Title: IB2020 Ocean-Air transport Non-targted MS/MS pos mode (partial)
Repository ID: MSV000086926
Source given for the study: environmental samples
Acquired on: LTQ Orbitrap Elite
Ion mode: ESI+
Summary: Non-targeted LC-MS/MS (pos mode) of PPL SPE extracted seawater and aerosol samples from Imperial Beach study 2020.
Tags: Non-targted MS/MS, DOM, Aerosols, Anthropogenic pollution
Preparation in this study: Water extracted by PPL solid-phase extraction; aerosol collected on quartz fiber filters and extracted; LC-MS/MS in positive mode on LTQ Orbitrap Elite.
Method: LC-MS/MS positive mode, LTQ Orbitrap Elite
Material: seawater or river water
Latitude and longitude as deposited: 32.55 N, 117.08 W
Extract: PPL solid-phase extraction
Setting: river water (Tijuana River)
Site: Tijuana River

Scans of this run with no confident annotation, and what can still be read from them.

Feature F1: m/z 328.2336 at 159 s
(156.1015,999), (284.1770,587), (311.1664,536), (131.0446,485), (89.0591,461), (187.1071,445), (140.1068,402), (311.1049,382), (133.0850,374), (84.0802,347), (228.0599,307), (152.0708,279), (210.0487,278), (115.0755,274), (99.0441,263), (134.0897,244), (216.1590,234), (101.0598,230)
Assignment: The ion is C14H34NO7+. A better scan would help confirm this. Much of the strong signal is not assigned to this ion.

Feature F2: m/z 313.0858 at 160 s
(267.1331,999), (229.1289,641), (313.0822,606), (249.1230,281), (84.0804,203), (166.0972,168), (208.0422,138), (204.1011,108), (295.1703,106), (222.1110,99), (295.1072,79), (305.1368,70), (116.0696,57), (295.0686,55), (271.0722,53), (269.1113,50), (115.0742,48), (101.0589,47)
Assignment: The ion is C13H17N2O5S+. A better scan would help confirm this.

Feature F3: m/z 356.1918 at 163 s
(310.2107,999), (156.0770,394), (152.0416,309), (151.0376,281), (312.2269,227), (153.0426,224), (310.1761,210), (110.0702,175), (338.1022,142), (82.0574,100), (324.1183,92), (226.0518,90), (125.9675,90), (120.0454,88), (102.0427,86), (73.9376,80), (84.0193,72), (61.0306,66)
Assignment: Tentative composition C14H30NO9+. A better scan would help confirm this.

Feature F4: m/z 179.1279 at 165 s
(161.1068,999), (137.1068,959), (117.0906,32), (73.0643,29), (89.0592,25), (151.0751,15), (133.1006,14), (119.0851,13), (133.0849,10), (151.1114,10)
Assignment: Tentative composition C8H19O4+. Much of the strong signal is not assigned to this ion.

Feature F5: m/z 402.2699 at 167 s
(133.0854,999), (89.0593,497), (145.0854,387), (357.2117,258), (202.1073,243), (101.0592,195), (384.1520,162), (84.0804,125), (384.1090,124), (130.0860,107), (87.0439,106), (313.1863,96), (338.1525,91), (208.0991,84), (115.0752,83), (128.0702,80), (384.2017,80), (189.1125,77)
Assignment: Tentative composition C17H40NO9+. A better scan would help confirm this. Confidence 0.72.
Peak assignments: 357.2117 = C15H33O9+ (C2H7N lost); 202.1073 = C9H16NO4+; 145.0854 = C7H13O3+; 133.0854 = C6H13O3+; 115.0752 = C6H11O2+; 101.0592 = C5H9O2+; 89.0593 = C4H9O2+; 87.0439 = C4H7O2+

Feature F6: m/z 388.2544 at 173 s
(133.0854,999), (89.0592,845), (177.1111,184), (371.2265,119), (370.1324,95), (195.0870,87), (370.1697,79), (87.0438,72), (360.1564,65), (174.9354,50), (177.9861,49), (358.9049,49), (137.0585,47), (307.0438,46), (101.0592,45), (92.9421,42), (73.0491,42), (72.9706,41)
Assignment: [M+NH4]+ of C16H34O9, probably Octaethylene glycol, OCCOCCOCCOCCOCCOCCOCCOCCO. Confidence 0.83.
Ranked candidates for C16H34O9 [M+NH4]+: Octaethylene glycol, OCCOCCOCCOCCOCCOCCOCCOCCO, p=0.83; other, p=0.17
Peak assignments: 371.2265 = C16H35O9+ (NH3 lost); 177.1111 = C8H17O4+ from *CCOCCOCCOCCO; 137.0585 = C8H9O2+; 133.0854 = C6H13O3+ from *CCOCCOCCO; 101.0592 = C5H9O2+; 89.0592 = C4H9O2+ from *CCOCCO; 87.0438 = C4H7O2+

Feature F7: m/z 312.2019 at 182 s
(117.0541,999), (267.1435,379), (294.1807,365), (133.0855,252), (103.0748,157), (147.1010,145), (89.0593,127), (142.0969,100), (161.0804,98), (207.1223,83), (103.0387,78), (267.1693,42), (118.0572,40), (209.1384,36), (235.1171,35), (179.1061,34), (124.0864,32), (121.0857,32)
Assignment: Ion C13H30NO7+, likely [M+NH4]+ of C13H26O7; structure open. Confidence 0.88.
Ranked candidates for C13H26O7 [M+NH4]+: CCOCCOCCOCCOCCOCC(=O)OC, p=0.08; CCOC(=O)CCOCCOCCOCCOCCO, p=0.07; other, p=0.85
Peak assignments: 267.1435 = C11H23O7+ (C2H7N lost); 207.1223 = C9H19O5+; 161.0804 = C7H13O4+; 147.1010 = C7H15O3+; 133.0855 = C6H13O3+; 117.0541 = C5H9O3+; 103.0748 = C5H11O2+; 103.0387 = C4H7O3+; 89.0593 = C4H9O2+

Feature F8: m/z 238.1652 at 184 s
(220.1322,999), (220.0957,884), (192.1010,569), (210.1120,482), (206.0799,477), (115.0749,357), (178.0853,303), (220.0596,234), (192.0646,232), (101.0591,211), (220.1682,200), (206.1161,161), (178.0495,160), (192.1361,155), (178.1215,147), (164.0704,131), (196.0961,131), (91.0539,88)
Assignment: No confident match or formula.

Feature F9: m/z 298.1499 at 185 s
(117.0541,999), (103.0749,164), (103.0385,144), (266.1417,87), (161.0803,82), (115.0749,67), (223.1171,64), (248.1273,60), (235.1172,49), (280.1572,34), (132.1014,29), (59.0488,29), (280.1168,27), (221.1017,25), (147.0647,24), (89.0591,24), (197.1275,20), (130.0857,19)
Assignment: Tentatively COC(=O)COCCOCCOCCOCC(=O)O (C11H20O8, [M+NH4]+). Confidence 0.55.
Ranked candidates for C11H20O8 [M+NH4]+: COC(=O)COCCOCCOCCOCC(=O)O, p=0.55; other, p=0.45
Peak assignments: 235.1172 = C10H19O6+ (CH5NO2 lost); 223.1171 = C9H19O6+ (C2H5NO2 lost); 161.0803 = C7H13O4+; 117.0541 = C5H9O3+; 115.0749 = C6H11O2+; 103.0749 = C5H11O2+; 103.0385 = C4H7O3+

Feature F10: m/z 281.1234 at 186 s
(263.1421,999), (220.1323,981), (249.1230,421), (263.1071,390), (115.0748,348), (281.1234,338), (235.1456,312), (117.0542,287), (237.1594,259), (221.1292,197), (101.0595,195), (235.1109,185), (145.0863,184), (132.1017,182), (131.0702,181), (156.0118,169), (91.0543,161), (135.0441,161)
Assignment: The ion is C11H21O8+. A better scan would help confirm this.

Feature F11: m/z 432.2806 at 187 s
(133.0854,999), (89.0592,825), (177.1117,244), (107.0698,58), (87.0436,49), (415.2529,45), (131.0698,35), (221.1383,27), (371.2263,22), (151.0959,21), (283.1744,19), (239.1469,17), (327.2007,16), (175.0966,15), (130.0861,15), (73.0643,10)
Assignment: [M+NH4]+ of C18H38O10, probably Nonaethylene glycol, OCCOCCOCCOCCOCCOCCOCCOCCOCCO. Confidence 0.88.
Ranked candidates for C18H38O10 [M+NH4]+: Nonaethylene glycol, OCCOCCOCCOCCOCCOCCOCCOCCOCCO, p=0.88; other, p=0.12
Peak assignments: 415.2529 = C18H39O10+ (NH3 lost); 177.1117 = C8H17O4+ from *CCOCCOCCOCCO; 133.0854 = C6H13O3+ from *CCOCCOCCO; 107.0698 = C4H11O3+ from *OCCOCCO; 89.0592 = C4H9O2+ from *CCOCCO; 87.0436 = C4H7O2+

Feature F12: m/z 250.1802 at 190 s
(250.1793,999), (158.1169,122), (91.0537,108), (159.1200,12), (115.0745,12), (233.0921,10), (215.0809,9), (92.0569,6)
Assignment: Ion C15H24NO2+, likely [M]+ of C15H24NO2; structure open. Confidence 0.73.
Ranked candidates for C15H24NO2 [M]+: COC(=O)CCCC[N+](C)(C)Cc1ccccc1 (in silico), p=0.08; C[N+](C)(CCCCCC(=O)O)Cc1ccccc1 (in silico), p=0.03; benzyl-dimethyl-(3-propanoyloxypropyl)azanium, CCC(=O)OCCC[N+](C)(C)Cc1ccccc1, p=0.03; other, p=0.86
Peak assignments: 250.1793 = C15H24NO2+ precursor; 158.1169 = C8H16NO2+ (C7H8 lost); 115.0745 = C6H11O2+; 91.0537 = C7H7+

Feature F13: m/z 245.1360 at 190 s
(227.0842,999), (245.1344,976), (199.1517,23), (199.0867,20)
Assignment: The ion is C10H22NaO5+. Another ion of the same compound would help confirm this.

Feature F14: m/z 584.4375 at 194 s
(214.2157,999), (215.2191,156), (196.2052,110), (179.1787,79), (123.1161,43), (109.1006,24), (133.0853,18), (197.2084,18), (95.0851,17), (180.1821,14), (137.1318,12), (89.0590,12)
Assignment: Candidate ion formulas, none certain: C29H62NO10+ 0.74. The first would be C29H58O10 as [M+NH4]+. If C29H62NO10+: fragment formulas: 214.2157 C13H28NO+, 196.2052 C13H26N+, 179.1787 C13H23+, 123.1161 C9H15+.

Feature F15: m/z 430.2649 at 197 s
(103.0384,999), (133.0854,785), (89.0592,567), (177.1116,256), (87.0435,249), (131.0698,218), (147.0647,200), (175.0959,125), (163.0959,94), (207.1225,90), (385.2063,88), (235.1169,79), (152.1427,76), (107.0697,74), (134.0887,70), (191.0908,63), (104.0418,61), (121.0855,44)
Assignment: Tentatively CCOC(=O)COCCOCCOCCOCCOCCOCCOCCO (C18H36O10, [M+NH4]+). Class: Carboxylic acids and derivatives. Confidence 0.68.
Ranked candidates for C18H36O10 [M+NH4]+: CCOC(=O)COCCOCCOCCOCCOCCOCCOCCO, p=0.68; COC(=O)CCOCCOCCOCCOCCOCCOCCOCCO, p=0.05; other, p=0.27
Peak assignments: 385.2063 = C16H33O10+ (C2H7N lost); 235.1169 = C10H19O6+; 207.1225 = C9H19O5+; 191.0908 = C8H15O5+; 177.1116 = C8H17O4+; 175.0959 = C8H15O4+; 163.0959 = C7H15O4+; 152.1427 = C10H18N+; 147.0647 = C6H11O4+; 133.0854 = C6H13O3+; 131.0698 = C6H11O3+; 121.0855 = C5H13O3+; 107.0697 = C4H11O3+; 103.0384 = C4H7O3+; 89.0592 = C4H9O2+; 87.0435 = C4H7O2+

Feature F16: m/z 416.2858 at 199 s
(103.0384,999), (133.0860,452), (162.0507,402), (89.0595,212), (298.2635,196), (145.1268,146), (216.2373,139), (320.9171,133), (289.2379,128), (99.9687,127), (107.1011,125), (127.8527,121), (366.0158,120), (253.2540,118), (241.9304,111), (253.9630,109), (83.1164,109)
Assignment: Ion C18H42NO9+, likely [M+NH4]+ of C18H38O9; structure open. Class: Organooxygen compounds. A better scan would help confirm this. Confidence 0.73.
Ranked candidates for C18H38O9 [M+NH4]+: 3,6,9,12,15,18,21,24-octaoxahexacosan-1-ol, CCOCCOCCOCCOCCOCCOCCOCCOCCO, p=0.35; OCCOCCOCCOCCCCOCCOCCOCCOCCO, p=0.04; other, p=0.61
Peak assignments: 133.0860 = C6H13O3+; 103.0384 = C4H7O3+; 89.0595 = C4H9O2+

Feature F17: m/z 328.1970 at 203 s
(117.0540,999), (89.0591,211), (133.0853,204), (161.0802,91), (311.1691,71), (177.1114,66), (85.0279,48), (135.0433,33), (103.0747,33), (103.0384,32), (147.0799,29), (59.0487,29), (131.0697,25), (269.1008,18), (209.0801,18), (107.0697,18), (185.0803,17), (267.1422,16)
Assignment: [M+NH4]+ of C13H26O8, probably COC(=O)COCCOCCOCCOCCOCCO. Confidence 0.72.
Ranked candidates for C13H26O8 [M+NH4]+: COC(=O)COCCOCCOCCOCCOCCO, p=0.72; other, p=0.28
Peak assignments: 311.1691 = C13H27O8+ (NH3 lost); 177.1114 = C8H17O4+ from *CCOCCOCCOCCO; 161.0802 = C7H13O4+; 133.0853 = C6H13O3+ from *CCOCCOCCO; 117.0540 = C5H9O3+; 89.0591 = C4H9O2+ from *CCOCCO; 85.0279 = C4H5O2+

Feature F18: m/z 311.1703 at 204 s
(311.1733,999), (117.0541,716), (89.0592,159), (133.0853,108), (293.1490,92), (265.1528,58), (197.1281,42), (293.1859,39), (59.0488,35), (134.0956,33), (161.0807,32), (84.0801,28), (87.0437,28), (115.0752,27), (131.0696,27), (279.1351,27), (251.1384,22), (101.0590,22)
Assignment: Candidate ion formulas, none certain: C13H27O8+ 0.68. The first would be C13H26O8 as [M+H]+. If C13H27O8+: peaks explained: 161.0807 C7H13O4+, 133.0853 C6H13O3+, 117.0541 C5H9O3+, 89.0592 C4H9O2+, 59.0488 C3H7O+.

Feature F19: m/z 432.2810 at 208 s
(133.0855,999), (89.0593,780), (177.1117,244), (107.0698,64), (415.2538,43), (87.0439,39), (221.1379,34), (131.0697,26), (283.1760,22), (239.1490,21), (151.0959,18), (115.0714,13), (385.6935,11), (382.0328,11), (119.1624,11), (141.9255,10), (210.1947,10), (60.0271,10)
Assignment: [M+NH4]+ of C18H38O10, probably Nonaethylene glycol, OCCOCCOCCOCCOCCOCCOCCOCCOCCO. Class: Organooxygen compounds. Confidence 0.87.
Ranked candidates for C18H38O10 [M+NH4]+: Nonaethylene glycol, OCCOCCOCCOCCOCCOCCOCCOCCOCCO, p=0.87; other, p=0.13
Peak assignments: 177.1117 = C8H17O4+ from *CCOCCOCCOCCO; 133.0855 = C6H13O3+ from *CCOCCOCCO; 107.0698 = C4H11O3+ from *OCCOCCO; 89.0593 = C4H9O2+ from *CCOCCO

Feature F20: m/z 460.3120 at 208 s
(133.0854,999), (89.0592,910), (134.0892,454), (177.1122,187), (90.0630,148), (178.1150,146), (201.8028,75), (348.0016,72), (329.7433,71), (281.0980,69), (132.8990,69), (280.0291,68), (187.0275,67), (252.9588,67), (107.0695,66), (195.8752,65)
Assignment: Ion C20H46NO10+, likely [M+NH4]+ of C20H42O10; structure open. Class: Organooxygen compounds. Confidence 0.83.
Ranked candidates for C20H42O10 [M+NH4]+: OCCOCCOCCOCCOCCCCOCCOCCOCCOCCO, p=0.45; PEG-10EO, CCOCCOCCOCCOCCOCCOCCOCCOCCOCCO, p=0.07; other, p=0.48
Peak assignments: 177.1122 = C8H17O4+; 133.0854 = C6H13O3+; 107.0695 = C4H11O3+; 89.0592 = C4H9O2+

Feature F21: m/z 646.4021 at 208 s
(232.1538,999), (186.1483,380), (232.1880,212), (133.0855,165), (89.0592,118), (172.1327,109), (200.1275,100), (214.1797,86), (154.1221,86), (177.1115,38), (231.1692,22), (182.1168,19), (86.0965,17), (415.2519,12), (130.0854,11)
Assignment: Tentative composition C29H60NO14+. Confidence 0.51.
Peak assignments: 232.1538 = C11H22NO4+; 214.1797 = C12H24NO2+; 200.1275 = C10H18NO3+; 186.1483 = C10H20NO2+; 172.1327 = C9H18NO2+; 154.1221 = C9H16NO+; 133.0855 = C6H13O3+; 89.0592 = C4H9O2+

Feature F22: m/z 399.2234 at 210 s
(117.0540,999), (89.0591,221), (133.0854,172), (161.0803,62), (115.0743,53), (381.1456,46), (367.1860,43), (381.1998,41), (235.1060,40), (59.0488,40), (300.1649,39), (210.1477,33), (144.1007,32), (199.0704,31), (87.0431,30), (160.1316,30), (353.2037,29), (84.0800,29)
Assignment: By mass alone: 161.0803 C7H13O4+, 133.0854 C6H13O3+, 117.0540 C5H9O3+, 89.0591 C4H9O2+. Often a marker: 133.0854 (polyethylene glycol unit), 89.0591 (polyethylene glycol unit); isomers are possible. Candidate ion formulas, none certain: C17H35O10+ 0.46.

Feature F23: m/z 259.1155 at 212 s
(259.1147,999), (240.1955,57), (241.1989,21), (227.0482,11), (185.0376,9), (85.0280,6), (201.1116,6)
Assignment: The ion is C10H20NaO6+. Another ion of the same compound would help confirm this.

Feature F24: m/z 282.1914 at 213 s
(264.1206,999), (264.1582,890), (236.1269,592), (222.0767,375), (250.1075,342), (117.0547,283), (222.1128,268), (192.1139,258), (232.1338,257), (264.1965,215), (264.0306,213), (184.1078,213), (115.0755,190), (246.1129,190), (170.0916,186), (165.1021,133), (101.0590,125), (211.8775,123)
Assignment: Tentative composition C12H28NO6+. A better scan would help confirm this.

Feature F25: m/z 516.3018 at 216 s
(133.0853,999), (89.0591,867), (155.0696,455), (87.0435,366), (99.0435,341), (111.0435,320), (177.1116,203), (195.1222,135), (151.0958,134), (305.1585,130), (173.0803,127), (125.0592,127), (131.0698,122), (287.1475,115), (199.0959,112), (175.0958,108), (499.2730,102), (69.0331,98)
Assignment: Tentative composition C22H46NO12+. Confidence 0.69.
Ranked candidates for C22H42O12 [M+NH4]+: OCCOCCOCCOCCOC1COC2C(OCCOCCOCCOCCO)COC12, p=0.28; O=C(CCCCC(=O)OCCOCCOCCOCCO)OCCOCCOCCOCCO, p=0.06; OCCOCCOCCOCCOCCOC1COC2C(OCCOCCOCCO)COC12 (in silico), p=0.03; other, p=0.63
Peak assignments: 499.2730 = C22H43O12+ (NH3 lost); 199.0959 = C10H15O4+; 195.1222 = C8H19O5+; 177.1116 = C8H17O4+; 175.0958 = C8H15O4+; 173.0803 = C8H13O4+; 155.0696 = C8H11O3+; 151.0958 = C6H15O4+; 133.0853 = C6H13O3+; 131.0698 = C6H11O3+; 125.0592 = C7H9O2+; 111.0435 = C6H7O2+; 99.0435 = C5H7O2+; 89.0591 = C4H9O2+; 87.0435 = C4H7O2+; 69.0331 = C4H5O+
